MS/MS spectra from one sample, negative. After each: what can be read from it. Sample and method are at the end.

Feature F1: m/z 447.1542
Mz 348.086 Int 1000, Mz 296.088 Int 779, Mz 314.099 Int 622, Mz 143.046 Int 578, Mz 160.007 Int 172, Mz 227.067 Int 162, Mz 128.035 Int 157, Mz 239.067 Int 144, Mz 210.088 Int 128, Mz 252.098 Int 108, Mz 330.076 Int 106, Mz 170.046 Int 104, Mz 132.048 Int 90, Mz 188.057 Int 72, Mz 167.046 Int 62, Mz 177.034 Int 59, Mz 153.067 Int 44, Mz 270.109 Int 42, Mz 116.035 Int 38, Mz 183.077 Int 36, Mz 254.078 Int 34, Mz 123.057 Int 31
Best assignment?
Tentative composition C17H27N4O8S-. Retention time: 211 s. Energy setting: 30.
Assigned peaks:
- 348.086: C12H18N3O7S-
- 330.076: C12H16N3O6S-
- 314.099: C12H16N3O7-
- 296.088: C12H14N3O6-
- 270.109: C11H16N3O5-
- 252.098: C11H14N3O4-
- 239.067: C10H11N2O5-
- 227.067: C9H11N2O5-
- 210.088: C9H12N3O3-
- 188.057: C7H10NO5-
- 170.046: C7H8NO4-
- 167.046: C7H7N2O3-
- 160.007: C5H6NO3S-
- 153.067: C7H9N2O2-
- 143.046: C5H7N2O3-
- 132.048: C5H10NOS-
- 128.035: C5H6NO3-

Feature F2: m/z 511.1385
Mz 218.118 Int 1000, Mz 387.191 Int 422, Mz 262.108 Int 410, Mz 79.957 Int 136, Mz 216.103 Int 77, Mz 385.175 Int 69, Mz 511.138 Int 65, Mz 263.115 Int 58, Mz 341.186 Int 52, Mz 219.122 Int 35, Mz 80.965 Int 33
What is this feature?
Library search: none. Ranked ion formulas (unconfirmed): C22H27N2O10S-, score 0.13. Retention time: 210 s. Energy setting: 30.

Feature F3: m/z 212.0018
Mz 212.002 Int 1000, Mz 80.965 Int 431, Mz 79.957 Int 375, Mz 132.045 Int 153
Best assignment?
[M-H]- of C8H7NO4S; best candidate, uncertain: Indoxyl sulfate, O=S(=O)(O)Oc1c[nH]c2ccccc12. Class: Organic sulfuric acids and derivatives. Retention time: 213 s. Energy setting: 30.
Assigned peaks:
- 212.002: precursor
- 132.045: C8H6NO-
- 80.965: HO3S-
Chance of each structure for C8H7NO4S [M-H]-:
- Indoxyl sulfate, O=S(=O)(O)Oc1c[nH]c2ccccc12 (0.65)
- O=S(=O)(O)Oc1ccc2[nH]ccc2c1 (in silico) (0.03)
- other (0.32)

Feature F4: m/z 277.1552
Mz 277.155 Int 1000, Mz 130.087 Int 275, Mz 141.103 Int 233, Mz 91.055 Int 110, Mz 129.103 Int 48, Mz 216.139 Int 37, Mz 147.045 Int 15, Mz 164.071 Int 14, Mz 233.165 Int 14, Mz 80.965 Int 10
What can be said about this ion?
[M-H]- of C15H22N2O3; a weak lead is H-Phe-Leu-OH, CC(C)CC(NC(=O)C(N)Cc1ccccc1)C(=O)O or something close to it. Class: Carboxylic acids and derivatives. Retention time: 216 s. Energy setting: 30.
Assigned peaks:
- 277.155: precursor
- 233.165: C14H21N2O-
- 216.139: C14H18NO-
- 164.071: C9H10NO2-
- 147.045: C9H7O2-
- 141.103: C7H13N2O-
- 130.087: C6H12NO2-
- 129.103: C6H13N2O-
- 91.055: C7H7-
Chance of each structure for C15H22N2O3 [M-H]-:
- H-Phe-Leu-OH, CC(C)CC(NC(=O)C(N)Cc1ccccc1)C(=O)O (0.18)
- Phenylalanylisoleucine, CCC(C)C(NC(=O)C(N)Cc1ccccc1)C(=O)O (0.12)
- other (0.70)

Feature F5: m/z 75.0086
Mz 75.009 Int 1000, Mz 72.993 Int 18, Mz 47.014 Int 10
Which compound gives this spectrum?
The ion is C2H3O3-. May be an in-source fragment. Retention time: 214 s. Energy setting: 30.

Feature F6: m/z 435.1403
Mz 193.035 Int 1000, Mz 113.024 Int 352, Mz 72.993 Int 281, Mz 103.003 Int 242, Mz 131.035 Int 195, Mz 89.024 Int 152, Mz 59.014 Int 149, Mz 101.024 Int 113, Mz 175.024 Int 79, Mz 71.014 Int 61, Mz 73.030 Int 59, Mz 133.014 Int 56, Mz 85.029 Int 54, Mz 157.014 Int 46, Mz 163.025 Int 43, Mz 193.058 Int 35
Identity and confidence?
Tentative composition C20H23N2O9-. Retention time: 215 s. Energy setting: 30.
Assigned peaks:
- 193.035: C6H9O7-
- 175.024: C6H7O6-
- 163.025: C5H7O6-
- 157.014: C6H5O5-
- 133.014: C4H5O5-
- 131.035: C5H7O4-
- 113.024: C5H5O3-
- 103.003: C3H3O4-
- 101.024: C4H5O3-
- 89.024: C3H5O3-
- 85.029: C4H5O2-
- 73.030: C3H5O2-
- 72.993: C2HO3-
- 71.014: C3H3O2-
- 59.014: C2H3O2-

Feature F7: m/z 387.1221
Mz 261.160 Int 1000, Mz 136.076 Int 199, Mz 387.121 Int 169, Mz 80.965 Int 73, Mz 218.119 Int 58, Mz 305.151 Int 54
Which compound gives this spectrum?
Tentative composition C16H23N2O7S-. Retention time: 210 s. Energy setting: 30.
Assigned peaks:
- 387.121: precursor
- 261.160: C15H21N2O2-
- 218.119: C13H16NO2-
- 136.076: C8H10NO-
- 80.965: HO3S-

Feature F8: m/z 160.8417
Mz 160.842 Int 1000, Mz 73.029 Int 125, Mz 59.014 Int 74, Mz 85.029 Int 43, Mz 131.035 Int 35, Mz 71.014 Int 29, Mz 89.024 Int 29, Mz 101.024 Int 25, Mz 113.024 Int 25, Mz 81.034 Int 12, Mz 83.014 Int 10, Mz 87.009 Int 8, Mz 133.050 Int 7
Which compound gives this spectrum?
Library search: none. No formula scored well. Retention time: 208 s. Energy setting: 30.

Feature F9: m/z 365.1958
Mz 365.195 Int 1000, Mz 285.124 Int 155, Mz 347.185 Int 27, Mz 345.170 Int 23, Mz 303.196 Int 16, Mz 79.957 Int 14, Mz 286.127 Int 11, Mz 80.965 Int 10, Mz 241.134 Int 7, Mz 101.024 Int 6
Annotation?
Tentative composition C20H29O6-. Retention time: 216 s. Energy setting: 30.

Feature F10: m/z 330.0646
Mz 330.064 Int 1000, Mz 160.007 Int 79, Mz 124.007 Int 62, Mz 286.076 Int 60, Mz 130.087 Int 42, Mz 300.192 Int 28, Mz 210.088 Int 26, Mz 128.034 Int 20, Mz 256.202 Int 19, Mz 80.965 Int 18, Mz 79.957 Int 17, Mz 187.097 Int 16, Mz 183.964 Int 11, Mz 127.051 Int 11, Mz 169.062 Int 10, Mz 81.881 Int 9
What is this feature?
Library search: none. No formula scored well. Losses from the precursor: CO2 to 286.076. Retention time: 212 s. Energy setting: 30.

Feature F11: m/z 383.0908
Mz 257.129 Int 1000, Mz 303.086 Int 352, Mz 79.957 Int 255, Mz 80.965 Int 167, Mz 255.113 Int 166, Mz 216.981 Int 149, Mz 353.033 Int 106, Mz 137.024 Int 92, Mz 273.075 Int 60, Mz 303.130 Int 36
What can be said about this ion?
Tentative composition C16H19N2O7S-. The spectrum may be mixed. Retention time: 215 s. Energy setting: 30.
Assigned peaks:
- 303.086: C16H15O6-
- 257.129: C15H17N2O2-
- 255.113: C15H15N2O2-
- 216.981: C7H5O6S-
- 137.024: C7H5O3-
- 80.965: HO3S-

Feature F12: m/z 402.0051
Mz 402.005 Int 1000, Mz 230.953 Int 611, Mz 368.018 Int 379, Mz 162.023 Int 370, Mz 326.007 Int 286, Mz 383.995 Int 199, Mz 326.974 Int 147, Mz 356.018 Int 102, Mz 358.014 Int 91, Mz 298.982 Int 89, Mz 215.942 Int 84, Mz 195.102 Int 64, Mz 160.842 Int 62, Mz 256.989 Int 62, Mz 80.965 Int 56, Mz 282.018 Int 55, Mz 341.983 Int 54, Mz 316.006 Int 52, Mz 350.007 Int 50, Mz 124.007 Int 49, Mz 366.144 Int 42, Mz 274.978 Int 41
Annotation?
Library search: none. No formula scored well. Losses from the precursor: H2O to 383.995, H2S to 368.018, CO2 to 358.014, C2H5NO2 to 326.974. Retention time: 212 s. Energy setting: 30.

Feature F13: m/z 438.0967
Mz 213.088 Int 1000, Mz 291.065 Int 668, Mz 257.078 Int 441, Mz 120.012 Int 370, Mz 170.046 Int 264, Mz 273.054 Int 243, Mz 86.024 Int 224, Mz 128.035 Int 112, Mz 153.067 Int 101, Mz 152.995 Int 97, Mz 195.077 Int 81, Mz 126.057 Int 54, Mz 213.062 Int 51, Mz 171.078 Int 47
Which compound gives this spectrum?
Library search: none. Ranked ion formulas (unconfirmed): C18H20N3O8S-, score 0.90. The first would be C18H21N3O8S as [M-H]-. Assuming C18H20N3O8S-: main product ions: 291.065 C10H15N2O6S-, 273.054 C10H13N2O5S-, 257.078 C10H13N2O6-, 213.088 C9H13N2O4-, 213.062 C6H13O8-, 195.077 C9H11N2O3-, 171.078 C7H11N2O3-, 170.046 C7H8NO4-, 153.067 C7H9N2O2-, 128.035 C5H6NO3-, 126.057 C6H8NO2-, 120.012 C3H6NO2S-, 86.024 C3H4NO2-. Retention time: 214 s. Energy setting: 30.

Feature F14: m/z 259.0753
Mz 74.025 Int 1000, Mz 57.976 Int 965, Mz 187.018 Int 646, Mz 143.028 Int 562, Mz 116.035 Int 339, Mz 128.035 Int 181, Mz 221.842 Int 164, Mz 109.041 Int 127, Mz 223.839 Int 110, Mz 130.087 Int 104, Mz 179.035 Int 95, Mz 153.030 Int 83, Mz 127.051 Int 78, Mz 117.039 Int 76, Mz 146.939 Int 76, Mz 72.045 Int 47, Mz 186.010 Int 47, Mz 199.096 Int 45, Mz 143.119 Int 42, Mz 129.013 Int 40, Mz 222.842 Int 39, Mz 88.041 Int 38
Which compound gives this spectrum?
Tentative composition C10H15N2O4S-. Retention time: 210 s. Energy setting: 30.
Assigned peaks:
- 187.018: C6H7N2O3S-
- 179.035: C9H7O4-
- 153.030: C6H5N2O3-
- 143.119: C7H15N2O-
- 143.028: C5H7N2OS-
- 130.087: C6H12NO2-
- 128.035: C5H6NO3-
- 127.051: C5H7N2O2-
- 116.035: C4H6NO3-
- 109.041: C5H5N2O-
- 74.025: C2H4NO2-
- 72.045: C3H6NO-
- 57.976: CNS-

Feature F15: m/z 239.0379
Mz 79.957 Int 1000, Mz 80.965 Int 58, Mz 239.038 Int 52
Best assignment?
Tentative composition C11H11O4S-. Retention time: 214 s. Energy setting: 30.
Assigned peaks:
- 239.038: precursor
- 80.965: HO3S-

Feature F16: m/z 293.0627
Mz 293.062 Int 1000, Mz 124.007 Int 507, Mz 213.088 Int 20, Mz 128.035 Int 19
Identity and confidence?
Likely formula C10H18N2O4S2 ([M-H]-, ion C10H17N2O4S2-). Class: Carboxylic acids and derivatives. Retention time: 215 s. Energy setting: 30.
Assigned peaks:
- 293.062: precursor
- 124.007: C2H6NO3S-
Chance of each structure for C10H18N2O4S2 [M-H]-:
- CCC(C)C1=NC(C(=O)NCCS(=O)(=O)O)CS1 (0.41)
- other (0.59)

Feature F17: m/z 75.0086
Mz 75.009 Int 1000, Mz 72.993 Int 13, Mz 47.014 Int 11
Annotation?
The ion is C2H3O3-. May be an in-source fragment. Retention time: 210 s. Energy setting: 30.

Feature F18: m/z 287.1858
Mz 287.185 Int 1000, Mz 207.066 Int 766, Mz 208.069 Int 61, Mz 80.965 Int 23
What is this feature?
The ion is C15H27O5-. A better scan would help confirm this. The spectrum may be mixed. Retention time: 215 s. Energy setting: 30.

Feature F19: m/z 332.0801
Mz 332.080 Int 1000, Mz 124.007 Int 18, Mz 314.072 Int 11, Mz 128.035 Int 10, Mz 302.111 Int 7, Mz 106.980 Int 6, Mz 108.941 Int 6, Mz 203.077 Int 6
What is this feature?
Likely formula C13H19NO7S ([M-H]-, ion C13H18NO7S-). Retention time: 211 s. Energy setting: 30.
Assigned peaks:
- 332.080: precursor
- 203.077: C12H13NS-•
- 128.035: C5H6NO3-
- 124.007: C2H6NO3S-
- 106.980: C2H3O3S-

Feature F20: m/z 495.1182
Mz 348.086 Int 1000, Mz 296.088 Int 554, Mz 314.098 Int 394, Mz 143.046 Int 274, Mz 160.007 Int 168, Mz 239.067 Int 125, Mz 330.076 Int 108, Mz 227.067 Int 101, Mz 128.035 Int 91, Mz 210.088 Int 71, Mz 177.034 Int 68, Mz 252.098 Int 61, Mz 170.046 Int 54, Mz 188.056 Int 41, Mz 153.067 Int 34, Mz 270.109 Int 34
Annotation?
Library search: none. Ranked ion formulas (unconfirmed): C20H23N4O9S-, score 0.48. Retention time: 210 s. Energy setting: 30.

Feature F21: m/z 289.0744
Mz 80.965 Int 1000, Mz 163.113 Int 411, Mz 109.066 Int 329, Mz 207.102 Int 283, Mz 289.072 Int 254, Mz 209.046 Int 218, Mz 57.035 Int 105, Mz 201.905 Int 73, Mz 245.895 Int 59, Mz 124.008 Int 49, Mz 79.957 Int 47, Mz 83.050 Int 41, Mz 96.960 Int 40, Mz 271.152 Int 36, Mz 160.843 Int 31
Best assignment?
Tentative composition C12H17O6S-. Retention time: 210 s. Energy setting: 30.
Assigned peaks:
- 289.072: precursor
- 209.046: C10H9O5-
- 207.102: C12H15O3-
- 163.113: C11H15O-
- 109.066: C7H9O-
- 96.960: HO4S-
- 83.050: C5H7O-
- 80.965: HO3S-
- 57.035: C3H5O-

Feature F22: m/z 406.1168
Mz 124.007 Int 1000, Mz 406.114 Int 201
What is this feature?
Tentative composition C16H24NO9S-. Retention time: 212 s. Energy setting: 30.
Assigned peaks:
- 406.114: precursor
- 124.007: C2H6NO3S-

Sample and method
Organism or sample type: Mus musculus
MS platform: Thermo Orbitrap Exploris 120
Strain: C57BL/6J
Material: ileal contents
Treatment: sodium fluoride (gavage)
Time: 8 weeks
Extract: 80% methanol-water
Dose: 12 mg/kg
Data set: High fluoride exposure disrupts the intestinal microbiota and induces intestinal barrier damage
